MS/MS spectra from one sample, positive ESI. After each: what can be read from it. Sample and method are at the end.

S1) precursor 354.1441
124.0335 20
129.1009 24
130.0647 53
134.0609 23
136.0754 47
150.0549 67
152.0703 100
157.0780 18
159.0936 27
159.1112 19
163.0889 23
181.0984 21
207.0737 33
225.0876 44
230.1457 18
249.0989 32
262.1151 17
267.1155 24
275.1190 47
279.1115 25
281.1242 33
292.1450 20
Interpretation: C19H20N3O4+; most likely C19H19N3O4 as [M+H]+. No structure assigned. (p = 0.81). It comes off at 193 s.
Structure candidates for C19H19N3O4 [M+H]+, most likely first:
0.46 Cc1ncc(CO)c(C2NC(C(=O)O)Cc3c2[nH]c2ccccc32)c1O
0.09 Cc1ncc(CO)c(C=NC(Cc2c[nH]c3ccccc23)C(=O)O)c1O
0.03 O=C(O)C1=CC(=CC=NC(Cc2c[nH]c3ccccc23)C(=O)O)CCN1
0.42 not listed
Peak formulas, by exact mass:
130.0647 C9H8N+
134.0609 C8H8NO+
136.0754 C8H10NO+
150.0549 C8H8NO2+
152.0703 C8H10NO2+
181.0984 C9H13N2O2+ (loss of C10H7NO2)
225.0876 C10H13N2O4+ (loss of C9H7N)
249.0989 C13H15NO4+•
275.1190 C18H15N2O+ (loss of CH5NO3)
292.1450 C18H18N3O+ (loss of CH2O3)

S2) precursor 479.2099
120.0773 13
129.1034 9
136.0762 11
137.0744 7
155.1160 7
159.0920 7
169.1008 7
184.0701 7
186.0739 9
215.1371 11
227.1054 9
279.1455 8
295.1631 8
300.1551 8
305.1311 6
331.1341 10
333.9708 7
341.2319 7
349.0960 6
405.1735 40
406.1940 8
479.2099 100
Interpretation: By mass alone: 169.1008 C13H13+, 159.0920 C10H11N2+, 136.0762 C8H10NO+. Commonly read as 159.0920 (tryptophan immonium), 136.0762 (tyrosine immonium), though other structures fit. It comes off at 195 s.

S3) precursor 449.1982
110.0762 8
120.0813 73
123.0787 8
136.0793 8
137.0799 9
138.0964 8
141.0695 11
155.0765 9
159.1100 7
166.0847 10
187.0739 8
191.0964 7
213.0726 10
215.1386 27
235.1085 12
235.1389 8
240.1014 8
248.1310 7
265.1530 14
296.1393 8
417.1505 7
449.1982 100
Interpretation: By mass alone: 141.0695 C11H9+, 120.0813 C8H10N+. Commonly read as 120.0813 (phenylalanine immonium), though other structures fit. It comes off at 198 s.

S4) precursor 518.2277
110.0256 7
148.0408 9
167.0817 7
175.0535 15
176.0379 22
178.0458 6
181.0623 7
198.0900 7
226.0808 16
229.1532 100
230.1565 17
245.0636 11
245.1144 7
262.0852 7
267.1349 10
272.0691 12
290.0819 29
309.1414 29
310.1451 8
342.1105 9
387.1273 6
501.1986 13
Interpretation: Unassigned. It comes off at 201 s.

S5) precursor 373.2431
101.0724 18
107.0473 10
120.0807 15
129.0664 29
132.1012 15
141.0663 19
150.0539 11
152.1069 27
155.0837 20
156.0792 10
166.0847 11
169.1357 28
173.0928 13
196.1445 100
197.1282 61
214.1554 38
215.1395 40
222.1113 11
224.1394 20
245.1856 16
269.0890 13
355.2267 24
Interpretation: C17H33N4O5+; most likely C17H32N4O5 as [M+H]+. No structure assigned. (p = 0.83). It comes off at 206 s.
Peak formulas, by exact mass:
107.0473 C5H5N3+•
120.0807 C8H10N+
129.0664 C5H9N2O2+
132.1012 C6H14NO2+
141.0663 C6H9N2O2+
150.0539 C6H6N4O+•
152.1069 C9H14NO+
173.0928 C7H13N2O3+
196.1445 C10H18N3O+ (loss of C7H15NO4)
197.1282 C10H17N2O2+ (loss of C7H16N2O3)
214.1554 C10H20N3O2+ (loss of C7H13NO3)
215.1395 C10H19N2O3+ (loss of C7H14N2O2)
224.1394 C11H18N3O2+ (loss of C6H15NO3)
245.1856 C12H25N2O3+ (loss of C5H8N2O2)

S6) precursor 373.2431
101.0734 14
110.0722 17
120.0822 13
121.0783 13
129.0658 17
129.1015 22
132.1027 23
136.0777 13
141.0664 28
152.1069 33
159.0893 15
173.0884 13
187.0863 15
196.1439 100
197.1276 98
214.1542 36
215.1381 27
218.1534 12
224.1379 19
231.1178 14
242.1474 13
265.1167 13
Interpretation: Composition C17H33N4O5+; not identified further. This scan alone may not settle the call. It comes off at 207 s.

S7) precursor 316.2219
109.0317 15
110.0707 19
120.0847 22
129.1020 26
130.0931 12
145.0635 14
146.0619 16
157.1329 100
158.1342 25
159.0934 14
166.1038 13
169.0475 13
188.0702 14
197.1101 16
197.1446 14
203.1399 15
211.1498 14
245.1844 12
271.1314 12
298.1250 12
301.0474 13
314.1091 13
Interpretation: Ion formula probably C15H30N3O4+. This scan alone may not settle the call. Much of the strong signal is not assigned to this ion. It comes off at 210 s.

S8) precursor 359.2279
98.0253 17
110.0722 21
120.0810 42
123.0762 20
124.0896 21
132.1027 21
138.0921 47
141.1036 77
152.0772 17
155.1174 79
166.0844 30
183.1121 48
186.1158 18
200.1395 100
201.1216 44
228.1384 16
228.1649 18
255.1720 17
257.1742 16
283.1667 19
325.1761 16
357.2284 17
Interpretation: [M+H]+ of C16H30N4O5; a weak lead is Asn-Ile-Leu, CCC(C)C(NC(=O)C(N)CC(N)=O)C(=O)NC(CC(C)C)C(=O)O or something close to it. This scan alone may not settle the call. (p = 0.50). It comes off at 211 s.
Peak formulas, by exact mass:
110.0722 C5H8N3+
120.0810 C8H10N+
123.0762 C3H11N2O3+
132.1027 C6H14NO2+
138.0921 C8H12NO+
155.1174 C8H15N2O+
186.1158 C12H14N2+•
200.1395 C9H18N3O2+ (loss of C7H13NO3)
228.1384 C15H18NO+ (loss of CH13N3O4)
255.1720 C13H23N2O3+ (loss of C3H8N2O2)
257.1742 C14H25O4+ (loss of C2H6N4O)
283.1667 C14H23N2O4+ (loss of C2H8N2O)

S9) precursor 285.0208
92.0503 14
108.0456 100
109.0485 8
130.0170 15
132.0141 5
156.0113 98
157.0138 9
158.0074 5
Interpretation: Best structure, with high confidence: Sulfachloropyridazine, Nc1ccc(S(=O)(=O)Nc2ccc(Cl)nn2)cc1 (C10H9ClN4O2S, [M+H]+). Class: Benzene and substituted derivatives. (p = 0.90). It comes off at 215 s.
Structure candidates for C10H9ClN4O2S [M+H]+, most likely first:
0.90 Sulfachloropyridazine, Nc1ccc(S(=O)(=O)Nc2ccc(Cl)nn2)cc1
0.04 Sulfaclozine, Nc1ccc(S(=O)(=O)Nc2cncc(Cl)n2)cc1
0.06 not listed
Peak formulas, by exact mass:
92.0503 C6H6N+ (loss of C4H4ClN3O2S)
130.0170 C4H5ClN3+ (loss of C6H5NO2S)
156.0113 C6H6NO2S+ (loss of C4H4ClN3)

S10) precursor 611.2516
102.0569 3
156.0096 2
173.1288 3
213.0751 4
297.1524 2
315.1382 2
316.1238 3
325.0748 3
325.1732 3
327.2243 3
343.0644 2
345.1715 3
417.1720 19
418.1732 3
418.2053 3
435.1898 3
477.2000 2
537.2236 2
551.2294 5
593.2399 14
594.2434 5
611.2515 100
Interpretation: Mass differences fit H2O to 593.2399, C2H4O2 to 551.2294. Tentative formulas, best first: C32H32FN8O4+ (90% of fragment height); C29H40N4NaO7S+ (90% of fragment height). Top candidate: [M+H]+ of C32H31FN8O4. If C32H32FN8O4+: fragments: 593.2399 C32H30FN8O3+, 537.2236 C30H29N6O4+, 325.0748 C16H10FN4O3+, 316.1238 C20H15FN3+, 297.1524 C17H18FN4+, 173.1288 C8H17N2O2+, 156.0096 C6H3FNO3+. It comes off at 217 s.

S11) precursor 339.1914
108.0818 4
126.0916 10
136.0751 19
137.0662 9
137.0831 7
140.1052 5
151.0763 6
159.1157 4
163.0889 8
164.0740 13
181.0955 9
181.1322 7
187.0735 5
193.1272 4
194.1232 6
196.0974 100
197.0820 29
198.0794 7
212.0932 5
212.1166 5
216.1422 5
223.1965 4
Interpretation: By mass alone: 151.0763 C9H11O2+, 126.0916 C7H12NO+. It comes off at 220 s.

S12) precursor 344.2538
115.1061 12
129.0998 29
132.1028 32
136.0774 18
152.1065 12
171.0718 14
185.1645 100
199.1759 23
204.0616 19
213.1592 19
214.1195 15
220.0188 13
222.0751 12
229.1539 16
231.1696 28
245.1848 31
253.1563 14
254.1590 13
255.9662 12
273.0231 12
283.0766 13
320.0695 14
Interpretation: Composition C17H34N3O4+; not identified further. This scan alone may not settle the call. It comes off at 224 s.

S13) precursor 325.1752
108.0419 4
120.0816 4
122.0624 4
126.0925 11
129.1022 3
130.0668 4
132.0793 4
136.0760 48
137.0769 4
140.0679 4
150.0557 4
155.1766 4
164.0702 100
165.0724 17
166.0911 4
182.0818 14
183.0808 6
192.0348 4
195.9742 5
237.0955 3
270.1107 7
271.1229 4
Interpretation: Ion formula probably C16H25N2O5+. This spectrum alone may not be enough to confirm it. (p = 0.70). It comes off at 226 s.
Peak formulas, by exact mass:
120.0816 C8H10N+
126.0925 C7H12NO+ (loss of C9H13NO4)
136.0760 C8H10NO+ (loss of C8H15NO4)
164.0702 C9H10NO2+ (loss of C7H15NO3)
182.0818 C9H12NO3+ (loss of C7H13NO2)
183.0808 C13H11O+ (loss of C3H14N2O4)

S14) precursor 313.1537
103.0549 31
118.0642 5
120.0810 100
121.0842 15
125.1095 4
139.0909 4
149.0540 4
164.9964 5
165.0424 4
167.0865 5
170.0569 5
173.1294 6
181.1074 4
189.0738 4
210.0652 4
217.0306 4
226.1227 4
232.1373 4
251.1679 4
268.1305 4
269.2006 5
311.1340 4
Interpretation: [M+H]+ of C18H20N2O3; a weak lead is Phe-Phe, NC(Cc1ccccc1)C(=O)NC(Cc1ccccc1)C(=O)O or something close to it. Class: Carboxylic acids and derivatives. (p = 0.58). It comes off at 227 s.
Structure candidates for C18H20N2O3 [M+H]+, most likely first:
0.58 Phe-Phe, NC(Cc1ccccc1)C(=O)NC(Cc1ccccc1)C(=O)O
0.42 not listed
Peak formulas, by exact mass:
103.0549 C8H7+
120.0810 C8H10N+ (loss of C10H11NO3)
167.0865 C13H11+ (loss of C5H10N2O3)

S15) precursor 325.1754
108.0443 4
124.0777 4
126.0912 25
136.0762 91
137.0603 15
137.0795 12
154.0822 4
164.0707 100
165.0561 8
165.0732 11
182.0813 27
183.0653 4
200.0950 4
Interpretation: Ion formula probably C16H25N2O5+. This spectrum alone may not be enough to confirm it. (p = 0.69). It comes off at 228 s.
Peak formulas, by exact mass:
126.0912 C7H12NO+ (loss of C9H13NO4)
136.0762 C8H10NO+ (loss of C8H15NO4)
137.0603 C8H9O2+ (loss of C8H16N2O3)
164.0707 C9H10NO2+ (loss of C7H15NO3)
182.0813 C9H12NO3+ (loss of C7H13NO2)
183.0653 C9H11O4+ (loss of C7H14N2O)

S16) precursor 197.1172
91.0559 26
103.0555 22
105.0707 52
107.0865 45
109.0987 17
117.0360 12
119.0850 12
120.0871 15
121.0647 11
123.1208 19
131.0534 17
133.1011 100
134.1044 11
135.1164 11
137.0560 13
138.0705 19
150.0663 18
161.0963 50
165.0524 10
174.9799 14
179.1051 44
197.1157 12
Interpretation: Tentatively Loliolide, CC1(C)CC(O)CC2(C)OC(=O)C=C12 (C11H16O3, [M+H]+). This scan alone may not settle the call. (p = 0.52). It comes off at 230 s.
Structure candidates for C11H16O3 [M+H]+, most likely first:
0.52 Loliolide, CC1(C)CC(O)CC2(C)OC(=O)C=C12
0.04 CC1OC(=O)C=CC(O)CCC2CC21 (in silico)
0.44 not listed
Peak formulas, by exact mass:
105.0707 C8H9+ (loss of C3H8O3)
107.0865 C8H11+ (loss of C3H6O3)
119.0850 C9H11+ (loss of C2H6O3)
121.0647 C8H9O+ (loss of C3H8O2)
133.1011 C10H13+ (loss of CH2O2 + H2O)
135.1164 C10H15+ (loss of CH2O3)
161.0963 C11H13O+ (loss of 2 H2O)
197.1157 precursor

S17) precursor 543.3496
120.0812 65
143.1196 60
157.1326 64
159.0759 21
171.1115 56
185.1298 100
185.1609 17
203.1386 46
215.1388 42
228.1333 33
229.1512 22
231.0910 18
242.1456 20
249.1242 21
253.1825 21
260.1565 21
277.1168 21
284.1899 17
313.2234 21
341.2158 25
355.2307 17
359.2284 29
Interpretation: Ion formula probably C25H47N6O7+. (p = 0.54). It comes off at 236 s.
Peak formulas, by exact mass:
120.0812 C8H10N+
159.0759 C6H11N2O3+
203.1386 C9H19N2O3+
215.1388 C10H19N2O3+
228.1333 C8H16N6O2+•
231.0910 C16H11N2+
242.1456 C6H20N5O5+
249.1242 C13H17N2O3+
253.1825 C18H23N+•
260.1565 C20H20+•
284.1899 C18H24N2O+•
313.2234 C15H29N4O3+
341.2158 C11H29N6O6+
355.2307 C12H31N6O6+ (loss of C13H16O)
359.2284 C16H31N4O5+ (loss of C9H16N2O2)

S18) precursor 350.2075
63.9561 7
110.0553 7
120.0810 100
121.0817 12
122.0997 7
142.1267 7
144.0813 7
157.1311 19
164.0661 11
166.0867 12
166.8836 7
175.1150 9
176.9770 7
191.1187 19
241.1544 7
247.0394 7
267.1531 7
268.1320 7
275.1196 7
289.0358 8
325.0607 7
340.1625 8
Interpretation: C18H28N3O4+; most likely C18H27N3O4 as [M+H]+. No structure assigned. (p = 0.84). It comes off at 237 s.
Structure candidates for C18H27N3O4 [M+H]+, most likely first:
0.05 Ala-Leu-Phe, CC(C)CC(NC(=O)C(C)N)C(=O)NC(Cc1ccccc1)C(=O)O
0.05 Ala-Phe-Leu, CC(C)CC(NC(=O)C(Cc1ccccc1)NC(=O)C(C)N)C(=O)O
0.90 not listed
Peak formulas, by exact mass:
120.0810 C8H10N+
144.0813 C10H10N+
164.0661 C4H10N3O4+ (loss of C14H18)
166.0867 C9H12NO2+ (loss of C9H16N2O2)
191.1187 C11H15N2O+ (loss of C7H13NO3)
241.1544 C12H21N2O3+ (loss of C6H7NO)

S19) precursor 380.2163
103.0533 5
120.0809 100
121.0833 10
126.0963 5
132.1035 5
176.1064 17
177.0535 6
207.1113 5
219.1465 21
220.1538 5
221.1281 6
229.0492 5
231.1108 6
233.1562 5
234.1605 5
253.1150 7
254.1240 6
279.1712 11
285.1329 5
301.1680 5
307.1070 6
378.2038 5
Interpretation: Ion formula probably C19H30N3O5+. This scan alone may not settle the call. (p = 0.73). It comes off at 248 s.
Structure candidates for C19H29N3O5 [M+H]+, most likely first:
0.12 Thr-Phe-Ile, CCC(C)C(NC(=O)C(Cc1ccccc1)NC(=O)C(N)C(C)O)C(=O)O
0.08 Phe-Thr-Ile, CCC(C)C(NC(=O)C(NC(=O)C(N)Cc1ccccc1)C(C)O)C(=O)O
0.06 Phe-Ile-Thr, CCC(C)C(NC(=O)C(N)Cc1ccccc1)C(=O)NC(C(=O)O)C(C)O
0.04 Thr-Phe-Leu, CC(C)CC(NC(=O)C(Cc1ccccc1)NC(=O)C(N)C(C)O)C(=O)O
0.03 Phe-Thr-Leu, CC(C)CC(NC(=O)C(NC(=O)C(N)Cc1ccccc1)C(C)O)C(=O)O
0.67 not listed
Peak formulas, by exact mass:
120.0809 C8H10N+
176.1064 C11H14NO+
220.1538 C10H22NO4+ (loss of C9H8N2O)
221.1281 C12H17N2O2+ (loss of C7H13NO3)
234.1605 C13H20N3O+ (loss of C6H10O4)
279.1712 C15H23N2O3+ (loss of C4H7NO2)

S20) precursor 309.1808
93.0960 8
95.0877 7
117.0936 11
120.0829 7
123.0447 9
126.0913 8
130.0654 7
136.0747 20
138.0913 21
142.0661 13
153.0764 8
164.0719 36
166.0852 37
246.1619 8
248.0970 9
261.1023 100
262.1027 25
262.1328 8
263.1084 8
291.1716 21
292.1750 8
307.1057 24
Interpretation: Composition C16H25N2O4+; not identified further. This scan alone may not settle the call. It comes off at 251 s.

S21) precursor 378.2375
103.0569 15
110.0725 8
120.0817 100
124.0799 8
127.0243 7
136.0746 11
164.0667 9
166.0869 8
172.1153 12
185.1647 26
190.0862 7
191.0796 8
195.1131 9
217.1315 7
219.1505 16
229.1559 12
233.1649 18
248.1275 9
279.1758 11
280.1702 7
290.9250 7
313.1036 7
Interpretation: Ion formula probably C20H32N3O4+. (p = 0.59). It comes off at 252 s.
Structure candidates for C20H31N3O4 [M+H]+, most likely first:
0.07 Val-Phe-Ile, CCC(C)C(NC(=O)C(Cc1ccccc1)NC(=O)C(N)C(C)C)C(=O)O
0.06 Phe-Val-Ile, CCC(C)C(NC(=O)C(NC(=O)C(N)Cc1ccccc1)C(C)C)C(=O)O
0.05 Val-Ile-Phe, CCC(C)C(NC(=O)C(N)C(C)C)C(=O)NC(Cc1ccccc1)C(=O)O
0.05 Val-Leu-Phe, CC(C)CC(NC(=O)C(N)C(C)C)C(=O)NC(Cc1ccccc1)C(=O)O
0.03 Phe-Ile-Val, CCC(C)C(NC(=O)C(N)Cc1ccccc1)C(=O)NC(C(=O)O)C(C)C
0.74 not listed
Peak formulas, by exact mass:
120.0817 C8H10N+
164.0667 C4H10N3O4+
166.0869 C9H12NO2+
185.1647 C10H21N2O+ (loss of C10H11NO3)
190.0862 C11H12NO2+ (loss of C9H20N2O2)
195.1131 C10H15N2O2+ (loss of C10H17NO2)
219.1505 C13H19N2O+ (loss of C7H13NO3)
229.1559 C11H21N2O3+ (loss of C9H11NO)
233.1649 C14H21N2O+ (loss of C6H11NO3)
248.1275 C14H18NO3+ (loss of C6H14N2O)
280.1702 C19H22NO+ (loss of CH10N2O3)

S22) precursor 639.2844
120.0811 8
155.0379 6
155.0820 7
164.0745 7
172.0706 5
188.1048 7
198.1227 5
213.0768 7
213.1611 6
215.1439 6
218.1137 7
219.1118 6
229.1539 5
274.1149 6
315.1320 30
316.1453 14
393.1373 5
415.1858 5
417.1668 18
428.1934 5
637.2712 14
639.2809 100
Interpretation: By mass alone: 155.0820 C7H11N2O2+, 120.0811 C8H10N+. Commonly read as 120.0811 (phenylalanine immonium), though other structures fit. It comes off at 252 s.

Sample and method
Source: Homo sapiens
Acquired on: maXis
Study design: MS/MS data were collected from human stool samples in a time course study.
Material: stool
Method: maXis instrument, MS/MS
Data set: Human Stool Study from Human Stool
Tags: Human, Time Course, Stool
